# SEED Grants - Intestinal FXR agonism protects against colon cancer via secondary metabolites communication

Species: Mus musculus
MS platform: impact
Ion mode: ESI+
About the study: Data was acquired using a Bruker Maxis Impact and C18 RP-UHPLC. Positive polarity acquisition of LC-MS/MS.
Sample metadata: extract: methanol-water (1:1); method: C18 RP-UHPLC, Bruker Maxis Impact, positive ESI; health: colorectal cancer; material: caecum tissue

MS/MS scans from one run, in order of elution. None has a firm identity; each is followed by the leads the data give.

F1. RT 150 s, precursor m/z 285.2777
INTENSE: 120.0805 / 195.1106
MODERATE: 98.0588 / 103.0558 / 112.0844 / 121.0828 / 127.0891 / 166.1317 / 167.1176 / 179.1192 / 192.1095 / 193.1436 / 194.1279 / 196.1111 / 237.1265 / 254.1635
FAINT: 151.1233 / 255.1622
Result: Unknown.

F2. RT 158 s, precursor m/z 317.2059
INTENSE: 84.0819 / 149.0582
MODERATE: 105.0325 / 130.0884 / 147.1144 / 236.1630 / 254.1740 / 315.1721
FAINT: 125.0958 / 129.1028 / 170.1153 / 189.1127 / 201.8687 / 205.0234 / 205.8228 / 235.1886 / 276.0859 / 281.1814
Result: Best ion formula, uncertain: C15H29N2O5+.

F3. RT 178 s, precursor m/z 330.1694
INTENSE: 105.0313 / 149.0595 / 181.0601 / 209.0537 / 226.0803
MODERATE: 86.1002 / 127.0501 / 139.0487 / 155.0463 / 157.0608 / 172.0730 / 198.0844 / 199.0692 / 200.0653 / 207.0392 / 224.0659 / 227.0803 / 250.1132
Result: Best ion formula, uncertain: C19H24NO4+. Much of the strong signal is not assigned to this ion.

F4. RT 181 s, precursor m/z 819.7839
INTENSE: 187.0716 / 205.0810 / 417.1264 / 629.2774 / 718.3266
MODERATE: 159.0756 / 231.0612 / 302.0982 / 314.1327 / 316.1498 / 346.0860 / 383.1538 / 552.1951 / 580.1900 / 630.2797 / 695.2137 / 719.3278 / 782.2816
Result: Small ions: 159.0756 C6H11N2O3+.

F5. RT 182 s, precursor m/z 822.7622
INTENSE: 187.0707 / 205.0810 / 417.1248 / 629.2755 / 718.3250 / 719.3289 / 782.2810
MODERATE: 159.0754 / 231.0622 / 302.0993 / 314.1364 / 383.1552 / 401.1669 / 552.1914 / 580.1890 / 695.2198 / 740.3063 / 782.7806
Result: Small ions: 159.0754 C6H11N2O3+.

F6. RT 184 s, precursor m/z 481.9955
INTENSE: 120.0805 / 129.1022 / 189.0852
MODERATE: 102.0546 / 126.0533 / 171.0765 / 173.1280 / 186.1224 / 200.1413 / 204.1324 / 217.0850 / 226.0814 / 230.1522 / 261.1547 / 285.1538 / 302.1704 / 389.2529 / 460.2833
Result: Small ions: 129.1022 C6H13N2O+, 120.0805 C8H10N+, 102.0546 C4H8NO2+. Commonly read as 120.0805 (phenylalanine immonium), though other structures fit.

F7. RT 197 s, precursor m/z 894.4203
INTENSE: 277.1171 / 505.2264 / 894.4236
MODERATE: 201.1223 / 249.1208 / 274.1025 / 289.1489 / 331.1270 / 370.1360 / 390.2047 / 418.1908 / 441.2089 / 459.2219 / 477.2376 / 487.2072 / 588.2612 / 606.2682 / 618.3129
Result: Not annotated.

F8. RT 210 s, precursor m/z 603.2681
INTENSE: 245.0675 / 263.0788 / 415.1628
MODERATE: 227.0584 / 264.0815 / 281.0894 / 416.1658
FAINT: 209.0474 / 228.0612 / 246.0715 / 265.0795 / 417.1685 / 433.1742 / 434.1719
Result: Candidate ion formulas, none certain: C32H40N2NaO8+ (score 0.15, explains 100%).

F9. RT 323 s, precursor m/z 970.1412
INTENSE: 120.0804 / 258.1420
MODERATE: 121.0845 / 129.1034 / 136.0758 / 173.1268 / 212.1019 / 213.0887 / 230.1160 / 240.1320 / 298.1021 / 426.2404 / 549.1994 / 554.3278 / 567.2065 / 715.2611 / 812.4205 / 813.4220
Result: Small ions: 136.0758 C8H10NO+, 120.0804 C8H10N+. Commonly read as 136.0758 (tyrosine immonium), 120.0804 (phenylalanine immonium), though other structures fit.

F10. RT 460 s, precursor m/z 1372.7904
INTENSE: 204.0857 [C8H14NO5+]
MODERATE: 186.0764 [C8H12NO4+] / 264.2678 [C18H34N+] / 290.0865 [C11H16NO8+] / 308.0956 [C11H18NO9+] / 366.1396 [C14H24NO10+] / 520.5081
FAINT: 126.0551 [C6H8NO2+] / 138.0553 [C7H8NO2+] / 144.0649 [C6H10NO3+] / 168.0655 [C8H10NO3+] / 184.0740 / 205.0898 / 502.4956 / 521.5151 / 682.5640 / 778.5313 / 1354.7856 [C65H116N3O26+]
Result: [M+H]+ of C65H117N3O27; a weak lead is CCCCCCCCCCCCCC=CC(O)C(COC1OC(CO)C(OC2OC(CO)C(OC3OC(CO)C(O)C(O)C3NC(C)=O)C(OC3(C(=O)O)CC(O)C(NC(=O)CO)C(C(O)C(O)CO)O3)C2O)C(O)C1O)NC(=O)CCCCCCCCCCCCCCC or something close to it. Class: Sphingolipids.
Ranked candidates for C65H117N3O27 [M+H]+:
CCCCCCCCCCCCCC=CC(O)C(COC1OC(CO)C(OC2OC(CO)C(OC3OC(CO)C(O)C(O)C3NC(C)=O)C(OC3(C(=O)O)CC(O)C(NC(=O)CO)C(C(O)C(O)CO)O3)C2O)C(O)C1O)NC(=O)CCCCCCCCCCCCCCC, p=0.38
not listed, p=0.62

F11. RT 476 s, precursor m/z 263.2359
INTENSE: 81.0695 [C6H9+] / 91.0559 / 93.0698 [C7H9+] / 95.0866 / 105.0701 [C8H9+] / 107.0854 [C8H11+] / 109.1016 [C8H13+] / 119.0850 [C9H11+] / 121.1010 [C9H13+] / 133.1007 [C10H13+] / 147.1162 [C11H15+] / 161.1335 / 175.1467 [C13H19+] / 263.2364 [C18H31O+ (precursor)]
MODERATE: 123.1175 [C9H15+] / 135.1142 / 137.0961 [C9H13O+] / 245.2231
Result: Composition C18H31O+; not identified further. Class: Fatty Acyls. Possibly formed in the source.

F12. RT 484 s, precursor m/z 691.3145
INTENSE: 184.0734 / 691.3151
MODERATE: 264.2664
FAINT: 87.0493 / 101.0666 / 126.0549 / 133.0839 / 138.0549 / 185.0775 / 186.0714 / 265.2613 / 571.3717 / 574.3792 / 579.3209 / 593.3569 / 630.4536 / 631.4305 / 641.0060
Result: Small ions: 138.0549 C7H8NO2+, 126.0549 C6H8NO2+.

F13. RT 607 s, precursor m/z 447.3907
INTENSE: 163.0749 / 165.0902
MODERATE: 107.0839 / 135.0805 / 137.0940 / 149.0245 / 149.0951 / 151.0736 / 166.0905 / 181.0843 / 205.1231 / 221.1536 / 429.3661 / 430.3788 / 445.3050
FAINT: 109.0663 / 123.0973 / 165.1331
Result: Small ions: 135.0805 C9H11O+. Candidate ion formulas, none certain: C23H51N4O4+ (score 0.08, explains 47%).

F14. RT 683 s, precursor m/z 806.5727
INTENSE: 184.0719 [C5H15NO4P+]
MODERATE: 86.0952 / 146.9810 / 185.0854 / 621.4922 / 622.4872 / 804.5535 / 806.5636 [C46H81NO8P+ (precursor)]
FAINT: 143.1071 [C8H15O2+] / 184.1139 / 461.2762 / 745.4984 / 746.4820
Result: Best ion formula, uncertain: C46H81NO8P+. This scan alone may not settle the call.

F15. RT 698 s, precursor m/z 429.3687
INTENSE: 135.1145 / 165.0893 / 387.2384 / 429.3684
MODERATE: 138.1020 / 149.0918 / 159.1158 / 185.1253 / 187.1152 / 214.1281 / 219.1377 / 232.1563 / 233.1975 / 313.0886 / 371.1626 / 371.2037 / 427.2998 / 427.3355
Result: Small ions: 159.1158 C12H15+, 149.0918 C5H13N2O3+, 138.1020 C7H12N3+.
